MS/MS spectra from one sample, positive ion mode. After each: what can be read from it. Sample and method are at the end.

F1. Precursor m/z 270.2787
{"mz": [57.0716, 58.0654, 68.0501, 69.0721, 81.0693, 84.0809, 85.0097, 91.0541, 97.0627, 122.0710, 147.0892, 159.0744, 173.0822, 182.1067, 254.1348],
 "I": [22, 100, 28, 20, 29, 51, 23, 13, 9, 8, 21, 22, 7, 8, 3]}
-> Ion formula probably C17H36NO+. It comes off at 3.8 min.
Peaks: m/z 58.0654 C3H8N+; m/z 68.0501 C4H6N+; m/z 81.0693 C6H9+; m/z 84.0809 C5H10N+

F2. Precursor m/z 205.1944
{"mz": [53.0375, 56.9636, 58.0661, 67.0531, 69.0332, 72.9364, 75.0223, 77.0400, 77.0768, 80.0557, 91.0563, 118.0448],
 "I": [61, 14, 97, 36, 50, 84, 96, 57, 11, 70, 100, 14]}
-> Ion formula C15H25+; adduct and structure open. A better scan would help confirm this. Some main peaks are unassigned, so the spectrum may be mixed. It comes off at 3.8 min.

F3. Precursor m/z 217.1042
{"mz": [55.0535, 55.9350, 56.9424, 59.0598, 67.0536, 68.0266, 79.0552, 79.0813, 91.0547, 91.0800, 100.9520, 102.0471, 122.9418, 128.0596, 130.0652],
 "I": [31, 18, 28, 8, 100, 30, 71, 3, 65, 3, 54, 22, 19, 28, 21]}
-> Small ions: 91.0547 C7H7+, 67.0536 C5H7+, 59.0598 C2H7N2+, 55.0535 C4H7+. Possible markers: 91.0547 (benzyl or tropylium). It comes off at 3.7 min.

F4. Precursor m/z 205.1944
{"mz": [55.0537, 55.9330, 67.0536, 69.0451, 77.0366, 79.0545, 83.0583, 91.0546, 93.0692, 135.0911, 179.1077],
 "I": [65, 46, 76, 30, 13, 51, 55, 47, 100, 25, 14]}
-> Ion formula probably C15H25+. It comes off at 3.7 min.
Peaks: m/z 55.0537 C4H7+; m/z 67.0536 C5H7+; m/z 79.0545 C6H7+; m/z 91.0546 C7H7+; m/z 93.0692 C7H9+

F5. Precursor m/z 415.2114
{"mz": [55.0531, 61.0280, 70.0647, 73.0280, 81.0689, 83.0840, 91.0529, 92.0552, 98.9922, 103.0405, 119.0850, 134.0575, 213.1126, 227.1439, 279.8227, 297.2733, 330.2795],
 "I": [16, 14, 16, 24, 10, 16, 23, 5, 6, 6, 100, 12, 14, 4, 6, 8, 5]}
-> Small ions: 119.0850 C9H11+, 81.0689 C6H9+, 73.0280 C3H5O2+, 70.0647 C4H8N+, 61.0280 C2H5O2+. Possible markers: 70.0647 (proline immonium). It comes off at 3.7 min.

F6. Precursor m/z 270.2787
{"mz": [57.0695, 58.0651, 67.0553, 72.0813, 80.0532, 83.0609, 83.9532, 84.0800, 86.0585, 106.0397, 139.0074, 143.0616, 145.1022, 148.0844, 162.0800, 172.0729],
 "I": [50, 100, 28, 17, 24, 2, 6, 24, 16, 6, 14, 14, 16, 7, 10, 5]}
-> Ion formula probably C17H36NO+. It comes off at 3.7 min.
Peaks: m/z 57.0695 C4H9+; m/z 58.0651 C3H8N+; m/z 72.0813 C4H10N+; m/z 84.0800 C5H10N+

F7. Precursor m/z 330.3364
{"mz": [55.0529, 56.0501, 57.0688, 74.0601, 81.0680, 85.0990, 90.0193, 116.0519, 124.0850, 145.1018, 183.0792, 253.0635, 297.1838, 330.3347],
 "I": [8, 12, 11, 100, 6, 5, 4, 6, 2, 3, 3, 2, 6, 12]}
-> Ion formula probably C20H44NO2+. A better scan would help confirm this. It comes off at 3.8 min.
Peaks: m/z 56.0501 C3H6N+; m/z 74.0601 C3H8NO+; m/z 330.3347 C20H44NO2+ (precursor)
Possible structures (probability): ethyl stearate, CCCCCCCCCCCCCCCCCC(=O)OCC as [M+NH4]+ (30%); Butyl palmitate, CCCCCCCCCCCCCCCC(=O)OCCCC as [M+NH4]+ (3%); N-(1-hydroxyethyl)octadecan-1-amine oxide, CCCCCCCCCCCCCCCCCC[NH+]([O-])C(C)O as [M+H]+ (3%); none of these (64%)

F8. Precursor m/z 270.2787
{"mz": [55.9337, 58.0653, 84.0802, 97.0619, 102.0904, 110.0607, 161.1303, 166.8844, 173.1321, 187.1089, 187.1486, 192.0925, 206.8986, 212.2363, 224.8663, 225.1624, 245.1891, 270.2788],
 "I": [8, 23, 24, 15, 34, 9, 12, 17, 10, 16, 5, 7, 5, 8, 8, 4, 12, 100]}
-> Ion formula probably C17H36NO+. It comes off at 3.8 min.

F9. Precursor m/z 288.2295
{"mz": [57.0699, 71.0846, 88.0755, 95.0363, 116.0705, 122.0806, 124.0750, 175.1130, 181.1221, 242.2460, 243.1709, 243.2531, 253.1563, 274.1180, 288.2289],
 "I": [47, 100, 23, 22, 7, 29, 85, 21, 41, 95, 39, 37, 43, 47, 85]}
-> Mass differences fit C2H7N to 243.1709. Small ions: 122.0806 C4H12NO3+, 116.0705 C5H10NO2+, 88.0755 C4H10NO+, 71.0846 C5H11+, 57.0699 C4H9+. It comes off at 3.8 min.

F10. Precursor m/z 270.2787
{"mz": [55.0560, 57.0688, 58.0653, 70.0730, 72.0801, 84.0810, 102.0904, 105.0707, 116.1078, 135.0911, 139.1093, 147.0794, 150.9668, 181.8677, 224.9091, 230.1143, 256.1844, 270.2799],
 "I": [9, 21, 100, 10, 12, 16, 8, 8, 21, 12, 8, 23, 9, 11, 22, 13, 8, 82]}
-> C17H36NO+; most likely C17H35NO as [M+H]+. No structure assigned. It comes off at 3.8 min.
Peaks: m/z 58.0653 C3H8N+; m/z 72.0801 C4H10N+; m/z 84.0810 C5H10N+; m/z 102.0904 C5H12NO+; m/z 116.1078 C6H14NO+; m/z 270.2799 C17H36NO+ (precursor)

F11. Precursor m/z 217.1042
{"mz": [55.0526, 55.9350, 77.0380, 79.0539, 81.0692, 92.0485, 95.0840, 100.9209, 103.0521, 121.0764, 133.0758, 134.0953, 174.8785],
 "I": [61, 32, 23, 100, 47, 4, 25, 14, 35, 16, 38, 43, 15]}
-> Small ions: 133.0758 C8H9N2+, 81.0692 C6H9+, 79.0539 C6H7+, 77.0380 C6H5+. It comes off at 3.7 min.

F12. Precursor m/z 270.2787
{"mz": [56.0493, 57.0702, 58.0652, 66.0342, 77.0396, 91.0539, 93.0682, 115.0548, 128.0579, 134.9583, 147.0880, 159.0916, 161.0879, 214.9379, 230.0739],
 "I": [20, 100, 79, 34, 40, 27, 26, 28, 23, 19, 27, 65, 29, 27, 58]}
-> Ion formula probably C17H36NO+. It comes off at 3.8 min.

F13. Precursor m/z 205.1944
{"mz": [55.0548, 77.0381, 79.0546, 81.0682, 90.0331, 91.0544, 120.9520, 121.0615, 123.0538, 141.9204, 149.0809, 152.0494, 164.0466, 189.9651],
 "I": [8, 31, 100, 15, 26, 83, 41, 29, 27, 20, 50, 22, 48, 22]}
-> Ion formula probably C15H25+. Some main peaks are unassigned, so the spectrum may be mixed. It comes off at 3.8 min.

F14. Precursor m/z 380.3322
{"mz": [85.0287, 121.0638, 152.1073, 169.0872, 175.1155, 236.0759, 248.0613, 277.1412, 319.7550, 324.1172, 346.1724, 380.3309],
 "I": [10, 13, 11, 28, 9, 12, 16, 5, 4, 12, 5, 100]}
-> Ion formula probably C27H42N+. A better scan would help confirm this. It comes off at 3.8 min.

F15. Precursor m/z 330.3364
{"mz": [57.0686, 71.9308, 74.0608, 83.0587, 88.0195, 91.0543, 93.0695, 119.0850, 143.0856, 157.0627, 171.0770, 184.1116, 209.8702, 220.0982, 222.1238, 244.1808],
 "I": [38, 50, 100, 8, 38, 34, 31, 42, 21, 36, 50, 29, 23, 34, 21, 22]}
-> Ion formula probably C20H44NO2+. It comes off at 3.8 min.

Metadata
Species: Tunicata
Mass spectrometer: 6545 Q-TOF LC/MS
Preparation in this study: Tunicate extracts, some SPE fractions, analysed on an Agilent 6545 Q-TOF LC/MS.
Material: tunicate
Method: Agilent 6545 Q-TOF LC/MS
Data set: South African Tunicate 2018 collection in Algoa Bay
